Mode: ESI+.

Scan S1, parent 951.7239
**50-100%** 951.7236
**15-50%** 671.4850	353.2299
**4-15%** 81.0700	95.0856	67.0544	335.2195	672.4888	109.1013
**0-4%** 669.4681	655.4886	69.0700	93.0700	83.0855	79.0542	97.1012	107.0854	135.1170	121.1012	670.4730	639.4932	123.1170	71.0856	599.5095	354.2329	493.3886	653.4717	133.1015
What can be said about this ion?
Tentative composition C57H100NaO9+. RT 12.0 min.

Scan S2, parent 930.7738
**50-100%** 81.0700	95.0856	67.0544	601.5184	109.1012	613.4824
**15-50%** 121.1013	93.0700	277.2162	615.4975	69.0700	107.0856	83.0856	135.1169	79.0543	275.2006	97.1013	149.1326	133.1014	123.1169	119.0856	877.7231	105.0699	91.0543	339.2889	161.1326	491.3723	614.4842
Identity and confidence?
Ion C57H104NO8+, likely [M+NH4]+ of C57H100O8; structure open. RT 11.9 min.

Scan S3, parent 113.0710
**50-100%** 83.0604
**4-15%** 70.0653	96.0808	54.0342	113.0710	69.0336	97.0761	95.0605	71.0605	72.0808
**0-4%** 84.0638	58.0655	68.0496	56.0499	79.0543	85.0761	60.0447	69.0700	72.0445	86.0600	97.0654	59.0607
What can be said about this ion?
Ion C5H9N2O+, likely [M+H]+ of C5H8N2O; structure open. RT 11.9 min.

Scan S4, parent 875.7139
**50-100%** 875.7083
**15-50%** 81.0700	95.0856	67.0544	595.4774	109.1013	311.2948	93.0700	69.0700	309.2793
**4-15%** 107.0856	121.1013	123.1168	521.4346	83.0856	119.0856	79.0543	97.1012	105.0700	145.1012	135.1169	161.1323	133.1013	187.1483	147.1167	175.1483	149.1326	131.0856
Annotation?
Small ions: 109.1013 C8H13+, 95.0856 C7H11+, 93.0700 C7H9+, 81.0700 C6H9+, 67.0544 C5H7+. RT 11.9 min.

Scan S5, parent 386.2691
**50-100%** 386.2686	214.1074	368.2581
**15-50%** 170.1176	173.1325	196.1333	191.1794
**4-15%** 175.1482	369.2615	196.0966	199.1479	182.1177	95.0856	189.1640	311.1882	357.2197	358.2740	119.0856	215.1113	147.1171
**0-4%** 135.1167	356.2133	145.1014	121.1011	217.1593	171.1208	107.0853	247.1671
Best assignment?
Ion C24H36NO3+, likely [M+H]+ of C24H35NO3; structure open. RT 12.0 min.

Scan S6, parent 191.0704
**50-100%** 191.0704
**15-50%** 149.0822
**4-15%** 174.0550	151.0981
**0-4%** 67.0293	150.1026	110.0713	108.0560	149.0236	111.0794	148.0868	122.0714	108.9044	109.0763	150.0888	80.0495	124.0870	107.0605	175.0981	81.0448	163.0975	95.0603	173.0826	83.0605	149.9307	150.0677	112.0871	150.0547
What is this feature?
Tentative composition C11H11O3+. Another ion of the same compound would help confirm this. RT 12.0 min.

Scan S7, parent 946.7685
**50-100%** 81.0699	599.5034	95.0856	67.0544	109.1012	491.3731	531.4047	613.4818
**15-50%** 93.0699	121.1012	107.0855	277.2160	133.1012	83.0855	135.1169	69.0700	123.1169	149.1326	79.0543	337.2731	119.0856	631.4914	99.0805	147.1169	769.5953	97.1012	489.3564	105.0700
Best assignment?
Tentative composition C57H104NO9+. RT 11.9 min.

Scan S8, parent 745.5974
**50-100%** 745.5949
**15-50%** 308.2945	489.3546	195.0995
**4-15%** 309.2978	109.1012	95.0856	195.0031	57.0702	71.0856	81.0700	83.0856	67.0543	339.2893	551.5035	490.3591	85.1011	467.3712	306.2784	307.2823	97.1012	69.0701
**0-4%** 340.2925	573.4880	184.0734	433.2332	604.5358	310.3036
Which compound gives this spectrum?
Ion C44H82NaO7+, likely [M+Na]+ of C44H82O7; structure open. Another ion of the same compound would help confirm this. RT 12.0 min.

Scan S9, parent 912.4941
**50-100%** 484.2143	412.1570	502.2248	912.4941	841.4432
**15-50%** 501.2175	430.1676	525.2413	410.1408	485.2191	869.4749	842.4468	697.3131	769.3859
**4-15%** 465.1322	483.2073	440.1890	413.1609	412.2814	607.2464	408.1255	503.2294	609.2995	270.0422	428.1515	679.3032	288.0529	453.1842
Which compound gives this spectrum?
Not annotated. RT 12.0 min.

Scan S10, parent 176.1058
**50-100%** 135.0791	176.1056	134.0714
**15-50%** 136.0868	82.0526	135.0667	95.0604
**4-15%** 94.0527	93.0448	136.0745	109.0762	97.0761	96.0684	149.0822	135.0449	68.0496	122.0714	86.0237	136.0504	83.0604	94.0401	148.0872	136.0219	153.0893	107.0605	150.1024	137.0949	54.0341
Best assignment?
Small ions: 149.0822 C7H9N4+, 136.0868 C7H10N3+, 135.0667 C6H7N4+, 134.0714 C7H8N3+, 109.0762 C6H9N2+. RT 11.8 min.

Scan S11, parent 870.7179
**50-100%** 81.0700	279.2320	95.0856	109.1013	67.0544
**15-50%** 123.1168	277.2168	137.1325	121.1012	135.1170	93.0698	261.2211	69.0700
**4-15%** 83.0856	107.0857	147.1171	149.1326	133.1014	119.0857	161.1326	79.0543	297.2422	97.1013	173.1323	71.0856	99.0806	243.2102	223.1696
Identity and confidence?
Small ions: 123.1168 C9H15+, 109.1013 C8H13+, 95.0856 C7H11+, 81.0700 C6H9+, 67.0544 C5H7+. RT 11.9 min.

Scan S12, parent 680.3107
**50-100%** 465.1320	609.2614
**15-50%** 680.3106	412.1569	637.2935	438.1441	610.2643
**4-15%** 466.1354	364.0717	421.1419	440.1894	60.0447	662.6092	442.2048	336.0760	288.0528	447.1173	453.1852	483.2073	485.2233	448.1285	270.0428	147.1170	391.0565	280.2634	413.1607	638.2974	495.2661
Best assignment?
Small ions: 147.1170 C11H15+, 60.0447 C2H6NO+. RT 12.0 min.

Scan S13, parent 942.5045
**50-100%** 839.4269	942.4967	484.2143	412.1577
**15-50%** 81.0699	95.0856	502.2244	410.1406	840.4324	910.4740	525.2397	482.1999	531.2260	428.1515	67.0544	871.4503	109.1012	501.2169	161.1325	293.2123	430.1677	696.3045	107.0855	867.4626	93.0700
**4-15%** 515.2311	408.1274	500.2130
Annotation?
Small ions: 161.1325 C12H17+, 109.1012 C8H13+, 95.0856 C7H11+, 81.0699 C6H9+, 67.0544 C5H7+. RT 12.0 min.

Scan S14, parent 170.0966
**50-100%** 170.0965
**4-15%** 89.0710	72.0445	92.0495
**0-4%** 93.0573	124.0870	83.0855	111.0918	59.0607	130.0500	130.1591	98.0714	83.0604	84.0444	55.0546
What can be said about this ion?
Tentative composition C12H12N+. RT 12.0 min.

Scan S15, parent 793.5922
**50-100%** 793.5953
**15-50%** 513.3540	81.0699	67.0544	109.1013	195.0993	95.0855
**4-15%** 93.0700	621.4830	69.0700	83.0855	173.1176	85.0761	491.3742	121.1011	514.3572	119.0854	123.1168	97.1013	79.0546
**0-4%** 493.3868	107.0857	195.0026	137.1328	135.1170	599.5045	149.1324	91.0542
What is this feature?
Tentative composition C48H82NaO7+. RT 12.0 min.

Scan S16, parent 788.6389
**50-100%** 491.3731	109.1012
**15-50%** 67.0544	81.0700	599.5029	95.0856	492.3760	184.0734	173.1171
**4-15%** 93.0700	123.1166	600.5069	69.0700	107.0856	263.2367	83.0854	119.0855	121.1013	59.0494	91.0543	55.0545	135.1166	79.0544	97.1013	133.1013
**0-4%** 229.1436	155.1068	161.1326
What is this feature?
Ion C48H86NO7+, likely [M+NH4]+ of C48H82O7; structure open. Class: Glycerolipids. RT 11.9 min.

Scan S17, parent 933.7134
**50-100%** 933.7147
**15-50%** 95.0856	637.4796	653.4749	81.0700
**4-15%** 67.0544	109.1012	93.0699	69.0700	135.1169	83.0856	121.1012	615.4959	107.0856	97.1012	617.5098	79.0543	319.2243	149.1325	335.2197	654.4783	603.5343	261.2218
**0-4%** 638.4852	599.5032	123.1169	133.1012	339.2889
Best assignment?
Tentative composition C57H98NaO8+. RT 11.9 min.

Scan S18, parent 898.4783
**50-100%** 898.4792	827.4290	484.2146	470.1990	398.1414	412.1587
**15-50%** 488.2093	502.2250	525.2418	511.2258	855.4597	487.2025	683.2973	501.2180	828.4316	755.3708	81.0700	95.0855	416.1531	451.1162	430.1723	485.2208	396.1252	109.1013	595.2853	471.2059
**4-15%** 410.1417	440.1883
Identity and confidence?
Small ions: 109.1013 C8H13+, 95.0855 C7H11+, 81.0700 C6H9+. RT 12.0 min.

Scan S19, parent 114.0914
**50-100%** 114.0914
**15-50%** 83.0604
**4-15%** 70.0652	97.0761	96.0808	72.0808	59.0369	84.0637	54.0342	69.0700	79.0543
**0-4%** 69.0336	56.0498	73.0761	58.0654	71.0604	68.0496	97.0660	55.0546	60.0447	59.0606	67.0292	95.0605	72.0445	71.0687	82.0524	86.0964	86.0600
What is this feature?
Ion C6H12NO+, likely [M+H]+ of C6H11NO; structure open. RT 11.9 min.
Possible structures for C6H11NO [M+H]+ (probability): Caprolactam, OC1=NCCCCC1 (0.41); 3-iminohexan-2-one, CCCC(=N)C(C)=O (0.04); not listed (0.55)

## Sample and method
Acquired on: Q Exactive
Preparation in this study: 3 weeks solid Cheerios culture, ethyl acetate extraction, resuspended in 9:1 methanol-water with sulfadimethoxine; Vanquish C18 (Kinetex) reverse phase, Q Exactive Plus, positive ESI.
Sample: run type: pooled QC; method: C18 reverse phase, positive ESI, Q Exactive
Project: Chemical and Genetic Fungal Diversity
